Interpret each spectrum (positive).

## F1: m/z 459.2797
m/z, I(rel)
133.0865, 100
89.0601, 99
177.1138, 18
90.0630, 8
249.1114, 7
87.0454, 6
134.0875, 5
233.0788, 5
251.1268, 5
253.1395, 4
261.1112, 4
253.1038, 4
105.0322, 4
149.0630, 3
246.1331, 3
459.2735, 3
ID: Likely decaethylene glycol, OCCOCCOCCOCCOCCOCCOCCOCCOCCOCCO (C20H42O11, [M+H]+). A better scan would help confirm this. (p = 0.76). Eluted at 187 s.
Ranked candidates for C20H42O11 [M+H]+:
decaethylene glycol, OCCOCCOCCOCCOCCOCCOCCOCCOCCOCCO: 76%
none of these: 24%
Annotated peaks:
89.0601 C4H9O2+ from *CCOCCO
133.0865 C6H13O3+ from *CCOCCOCCO
249.1114 C14H17O4+
251.1268 C14H19O4+

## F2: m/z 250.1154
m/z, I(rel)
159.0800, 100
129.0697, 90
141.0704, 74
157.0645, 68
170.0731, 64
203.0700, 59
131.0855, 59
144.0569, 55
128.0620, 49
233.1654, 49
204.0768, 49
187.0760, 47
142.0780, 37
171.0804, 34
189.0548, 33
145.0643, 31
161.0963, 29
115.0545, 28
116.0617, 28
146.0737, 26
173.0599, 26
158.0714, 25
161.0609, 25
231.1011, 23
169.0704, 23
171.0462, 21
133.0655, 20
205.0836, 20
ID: Composition C14H17O4+; not identified further. What was isolated is the M+1 isotope of that ion. (p = 0.91). Eluted at 189 s.

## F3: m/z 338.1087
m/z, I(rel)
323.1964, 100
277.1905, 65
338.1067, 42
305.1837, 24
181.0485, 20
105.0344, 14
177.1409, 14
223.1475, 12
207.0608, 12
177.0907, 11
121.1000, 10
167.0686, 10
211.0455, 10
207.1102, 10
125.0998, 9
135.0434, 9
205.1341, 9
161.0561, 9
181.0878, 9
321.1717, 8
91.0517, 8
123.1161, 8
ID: Best ion formula, uncertain: C18H18NaO5+. What was isolated is the M+1 isotope of that ion. Eluted at 189 s.

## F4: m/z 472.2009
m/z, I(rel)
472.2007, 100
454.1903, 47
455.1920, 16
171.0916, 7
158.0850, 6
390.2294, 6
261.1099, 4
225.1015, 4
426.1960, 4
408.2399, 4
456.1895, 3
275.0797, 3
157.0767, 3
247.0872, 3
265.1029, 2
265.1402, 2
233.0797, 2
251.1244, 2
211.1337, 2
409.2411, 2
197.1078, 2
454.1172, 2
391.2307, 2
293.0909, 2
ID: Mass differences fit H2O to 454.1903. Low-mass fragments fit 171.0916 C11H11N2+. Eluted at 195 s.

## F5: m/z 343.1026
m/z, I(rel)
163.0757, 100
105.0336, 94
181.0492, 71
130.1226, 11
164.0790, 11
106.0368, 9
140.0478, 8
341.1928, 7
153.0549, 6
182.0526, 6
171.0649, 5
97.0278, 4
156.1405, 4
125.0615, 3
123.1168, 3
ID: Tentatively COc1cc(C(=O)OCC2OC(O)C(O)C(O)C2O)cc(OC)c1O or a related isomer (C15H20O10, [M+H-H2O]+). A better scan would help confirm this. (p = 0.50). Eluted at 199 s.
Ranked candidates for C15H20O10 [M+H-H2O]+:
COc1cc(C(=O)OCC2OC(O)C(O)C(O)C2O)cc(OC)c1O: 24%
Benzoic acid + 1O, 2MeO, O-Hex, COc1cc(C(=O)OC2OC(CO)C(O)C(O)C2O)cc(OC)c1O: 7%
COc1cc(C(=O)OC2C(O)OC(CO)C(O)C2O)cc(OC)c1O: 4%
COc1cc(C(=O)OC2C(O)C(O)OC(CO)C2O)cc(OC)c1O (in silico): 3%
none of these: 62%
Annotated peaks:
97.0278 C5H5O2+
105.0336 C7H5O+
153.0549 C8H9O3+
163.0757 C10H11O2+
171.0649 C8H11O4+
181.0492 C9H9O4+

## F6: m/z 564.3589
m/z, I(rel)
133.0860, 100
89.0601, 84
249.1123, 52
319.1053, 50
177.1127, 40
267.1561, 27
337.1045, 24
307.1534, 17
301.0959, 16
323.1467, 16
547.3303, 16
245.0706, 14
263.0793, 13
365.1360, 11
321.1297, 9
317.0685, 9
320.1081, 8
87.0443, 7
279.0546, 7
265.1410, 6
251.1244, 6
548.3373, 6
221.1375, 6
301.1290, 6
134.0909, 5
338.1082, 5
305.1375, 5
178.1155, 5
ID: Likely dodecaethylene glycol, OCCOCCOCCOCCOCCOCCOCCOCCOCCOCCOCCOCCO (C24H50O13, [M+NH4]+). Class: Organooxygen compounds. (p = 0.81). Eluted at 199 s.
Ranked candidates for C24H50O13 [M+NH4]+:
dodecaethylene glycol, OCCOCCOCCOCCOCCOCCOCCOCCOCCOCCOCCOCCO: 81%
none of these: 19%
Annotated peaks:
87.0443 C4H7O2+
89.0601 C4H9O2+ from *CCOCCO
133.0860 C6H13O3+ from *CCOCCOCCO
177.1127 C8H17O4+ from *CCOCCOCCOCCO
221.1375 C10H21O5+ from *CCOCCOCCOCCOCCO
249.1123 C14H17O4+
279.0546 C6H15O12+
301.1290 C14H21O7+
305.1375 C17H21O5+
307.1534 C17H23O5+
547.3303 C24H51O13+

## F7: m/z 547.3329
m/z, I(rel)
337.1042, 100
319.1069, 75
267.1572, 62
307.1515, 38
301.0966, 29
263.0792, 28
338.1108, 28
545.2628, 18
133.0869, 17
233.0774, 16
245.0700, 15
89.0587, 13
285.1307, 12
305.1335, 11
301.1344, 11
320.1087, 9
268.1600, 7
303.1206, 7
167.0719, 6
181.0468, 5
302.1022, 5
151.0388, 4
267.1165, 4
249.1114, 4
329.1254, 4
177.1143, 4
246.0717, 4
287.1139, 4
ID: Composition C24H51O13+; not identified further. A better scan would help confirm this. Much of the strong signal is not assigned to this ion. Eluted at 200 s.

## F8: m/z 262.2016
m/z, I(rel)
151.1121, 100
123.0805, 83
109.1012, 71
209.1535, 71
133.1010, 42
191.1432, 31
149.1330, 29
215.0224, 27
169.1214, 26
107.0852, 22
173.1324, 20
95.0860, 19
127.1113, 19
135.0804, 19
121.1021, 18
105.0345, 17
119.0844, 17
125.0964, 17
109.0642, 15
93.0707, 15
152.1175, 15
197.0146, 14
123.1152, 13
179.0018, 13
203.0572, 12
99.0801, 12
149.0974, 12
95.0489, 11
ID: Likely formula C13H24O4 ([M+NH4]+, ion C13H28NO4+). (p = 0.86). Eluted at 202 s.
Annotated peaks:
93.0707 C7H9+
95.0489 C6H7O+
95.0860 C7H11+
99.0801 C6H11O+
105.0345 C7H5O+
107.0852 C8H11+
109.0642 C7H9O+
109.1012 C8H13+
121.1021 C9H13+
123.0805 C8H11O+
125.0964 C8H13O+
127.1113 C8H15O+
133.1010 C10H13+
135.0804 C9H11O+
149.1330 C11H17+
151.1121 C10H15O+
169.1214 C10H17O2+
173.1324 C13H17+
191.1432 C13H19O+
209.1535 C13H21O2+

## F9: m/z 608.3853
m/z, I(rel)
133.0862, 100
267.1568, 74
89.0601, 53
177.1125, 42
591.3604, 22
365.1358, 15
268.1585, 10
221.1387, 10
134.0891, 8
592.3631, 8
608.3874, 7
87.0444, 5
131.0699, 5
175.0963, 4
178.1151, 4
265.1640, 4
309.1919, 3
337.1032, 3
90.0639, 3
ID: Likely HO-PEG13-OH, OCCOCCOCCOCCOCCOCCOCCOCCOCCOCCOCCOCCOCCO (C26H54O14, [M+NH4]+). Class: Organooxygen compounds. (p = 0.72). Eluted at 203 s.
Ranked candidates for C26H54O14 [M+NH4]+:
HO-PEG13-OH, OCCOCCOCCOCCOCCOCCOCCOCCOCCOCCOCCOCCOCCO: 72%
none of these: 28%
Annotated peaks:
87.0444 C4H7O2+
89.0601 C4H9O2+ from *CCOCCO
131.0699 C6H11O3+
133.0862 C6H13O3+ from *CCOCCOCCO
175.0963 C8H15O4+
177.1125 C8H17O4+ from *CCOCCOCCOCCO
221.1387 C10H21O5+ from *CCOCCOCCOCCOCCO
591.3604 C26H55O14+
608.3874 precursor

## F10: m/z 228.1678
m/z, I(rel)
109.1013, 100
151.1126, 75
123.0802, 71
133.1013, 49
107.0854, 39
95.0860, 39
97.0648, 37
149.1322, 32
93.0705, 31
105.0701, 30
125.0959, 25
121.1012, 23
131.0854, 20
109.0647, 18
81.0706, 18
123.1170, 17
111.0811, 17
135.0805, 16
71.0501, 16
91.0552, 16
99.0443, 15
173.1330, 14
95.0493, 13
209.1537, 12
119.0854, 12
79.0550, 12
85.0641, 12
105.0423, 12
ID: Likely formula C13H22O3 ([M+H]+, ion C13H23O3+). What was isolated is the M+1 isotope of that ion. (p = 0.74). Eluted at 204 s.

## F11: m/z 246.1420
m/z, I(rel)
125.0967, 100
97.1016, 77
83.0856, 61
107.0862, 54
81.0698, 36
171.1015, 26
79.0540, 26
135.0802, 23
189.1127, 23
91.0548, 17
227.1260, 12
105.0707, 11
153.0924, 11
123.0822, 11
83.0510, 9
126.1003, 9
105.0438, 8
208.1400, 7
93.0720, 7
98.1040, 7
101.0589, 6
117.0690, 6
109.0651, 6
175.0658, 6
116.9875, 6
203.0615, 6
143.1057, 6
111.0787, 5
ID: Best ion formula, uncertain: C12H21O5+. What was isolated is the M+1 isotope of that ion. (p = 0.52). Eluted at 207 s.

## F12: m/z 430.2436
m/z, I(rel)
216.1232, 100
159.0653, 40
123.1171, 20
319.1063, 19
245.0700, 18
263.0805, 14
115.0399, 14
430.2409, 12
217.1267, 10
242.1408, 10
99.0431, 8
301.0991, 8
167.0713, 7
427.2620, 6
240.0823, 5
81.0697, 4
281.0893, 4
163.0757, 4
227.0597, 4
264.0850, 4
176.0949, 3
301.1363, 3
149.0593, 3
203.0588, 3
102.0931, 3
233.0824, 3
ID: Likely COC(=O)CCC(=O)OCCN1C(C)(C)CC(OC(=O)CCC(=O)OC)CC1(C)C (C21H35NO8, [M+H]+). (p = 0.74). Eluted at 207 s.
Ranked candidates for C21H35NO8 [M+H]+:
COC(=O)CCC(=O)OCCN1C(C)(C)CC(OC(=O)CCC(=O)OC)CC1(C)C: 74%
none of these: 26%
Annotated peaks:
81.0697 C6H9+
99.0431 C5H7O2+
115.0399 C5H7O3+ from *C(=O)CCC(=O)OC
123.1171 C9H15+
159.0653 C7H11O4+ from *CCOC(=O)CCC(=O)OC
167.0713 C9H11O3+
216.1232 C10H18NO4+
430.2409 precursor

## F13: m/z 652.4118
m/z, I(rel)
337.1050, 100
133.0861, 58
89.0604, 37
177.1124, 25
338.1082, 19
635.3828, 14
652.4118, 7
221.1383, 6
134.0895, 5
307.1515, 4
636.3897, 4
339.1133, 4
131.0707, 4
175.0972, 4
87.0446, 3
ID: Composition C28H62NO15+; not identified further. Class: Organooxygen compounds. (p = 0.98). Eluted at 208 s.
Annotated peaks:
89.0604 C4H9O2+
133.0861 C6H13O3+
177.1124 C8H17O4+
221.1383 C10H21O5+
635.3828 C28H59O15+
652.4118 precursor

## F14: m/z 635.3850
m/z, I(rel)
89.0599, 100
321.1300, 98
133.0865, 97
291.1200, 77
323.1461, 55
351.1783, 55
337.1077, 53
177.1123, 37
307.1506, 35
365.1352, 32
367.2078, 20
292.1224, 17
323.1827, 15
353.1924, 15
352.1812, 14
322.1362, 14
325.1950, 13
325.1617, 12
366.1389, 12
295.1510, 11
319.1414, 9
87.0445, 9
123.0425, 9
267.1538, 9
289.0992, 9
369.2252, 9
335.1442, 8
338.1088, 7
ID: Best ion formula, uncertain: C28H59O15+. A better scan would help confirm this. Eluted at 208 s.

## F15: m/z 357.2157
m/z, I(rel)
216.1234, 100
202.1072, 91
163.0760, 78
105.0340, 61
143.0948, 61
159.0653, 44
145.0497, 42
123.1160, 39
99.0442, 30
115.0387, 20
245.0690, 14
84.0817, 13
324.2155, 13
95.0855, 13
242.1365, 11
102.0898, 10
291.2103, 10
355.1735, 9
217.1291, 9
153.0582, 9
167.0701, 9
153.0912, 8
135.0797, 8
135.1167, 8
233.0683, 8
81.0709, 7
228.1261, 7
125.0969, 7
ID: Low-mass fragments fit 135.1167 C10H15+, 125.0969 C8H13O+, 115.0387 C5H7O3+, 95.0855 C7H11+, 84.0817 C5H10N+, 81.0709 C6H9+. Eluted at 210 s.

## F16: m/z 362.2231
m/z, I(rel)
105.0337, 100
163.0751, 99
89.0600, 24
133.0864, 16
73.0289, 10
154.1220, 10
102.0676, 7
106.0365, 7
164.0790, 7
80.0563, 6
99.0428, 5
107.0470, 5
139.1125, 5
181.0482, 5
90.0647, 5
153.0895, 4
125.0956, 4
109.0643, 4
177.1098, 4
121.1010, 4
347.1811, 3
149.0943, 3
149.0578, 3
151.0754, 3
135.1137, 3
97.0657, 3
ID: Low-mass fragments fit 139.1125 C9H15O+, 133.0864 C6H13O3+, 89.0600 C4H9O2+, 73.0289 C3H5O2+. Eluted at 216 s.

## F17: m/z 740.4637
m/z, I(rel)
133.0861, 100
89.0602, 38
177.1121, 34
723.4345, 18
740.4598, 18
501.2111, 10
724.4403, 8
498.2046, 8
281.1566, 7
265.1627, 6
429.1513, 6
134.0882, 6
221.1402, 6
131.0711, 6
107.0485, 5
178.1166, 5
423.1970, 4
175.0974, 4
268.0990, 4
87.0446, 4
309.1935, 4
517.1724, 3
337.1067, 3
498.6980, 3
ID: [M+NH4]+ of C32H66O17; best candidate, uncertain: HO-PEG16-OH, OCCOCCOCCOCCOCCOCCOCCOCCOCCOCCOCCOCCOCCOCCOCCOCCO. Class: Organooxygen compounds. (p = 0.66). Eluted at 216 s.
Ranked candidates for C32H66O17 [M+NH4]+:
HO-PEG16-OH, OCCOCCOCCOCCOCCOCCOCCOCCOCCOCCOCCOCCOCCOCCOCCOCCO: 66%
none of these: 34%
Annotated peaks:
89.0602 C4H9O2+
107.0485 C7H7O+
131.0711 C6H11O3+
133.0861 C6H13O3+
177.1121 C8H17O4+
498.2046 C16H36NO16+
723.4345 C32H67O17+
740.4598 precursor

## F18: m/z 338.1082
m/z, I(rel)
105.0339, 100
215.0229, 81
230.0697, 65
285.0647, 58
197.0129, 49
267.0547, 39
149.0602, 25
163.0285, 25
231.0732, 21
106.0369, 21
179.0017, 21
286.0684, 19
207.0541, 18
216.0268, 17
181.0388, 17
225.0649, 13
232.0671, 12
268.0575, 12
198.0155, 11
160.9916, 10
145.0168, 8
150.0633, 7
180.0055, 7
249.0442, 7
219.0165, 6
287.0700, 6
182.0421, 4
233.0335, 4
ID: Best ion formula, uncertain: C18H18NaO5+. What was isolated is the M+1 isotope of that ion. Eluted at 221 s.

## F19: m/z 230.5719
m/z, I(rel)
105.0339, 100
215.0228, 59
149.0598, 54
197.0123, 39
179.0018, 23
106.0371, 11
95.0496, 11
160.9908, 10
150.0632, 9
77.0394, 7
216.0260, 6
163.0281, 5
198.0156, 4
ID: No annotation. Eluted at 222 s.

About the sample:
Source: Homo sapiens
MS platform: maXis
Preparation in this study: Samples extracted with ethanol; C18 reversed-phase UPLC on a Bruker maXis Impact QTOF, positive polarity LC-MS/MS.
Clinical group: healthy late preterm infant
Material: oral cavity swab
Method: C18 RP-UPLC maXis Impact positive mode
Keywords: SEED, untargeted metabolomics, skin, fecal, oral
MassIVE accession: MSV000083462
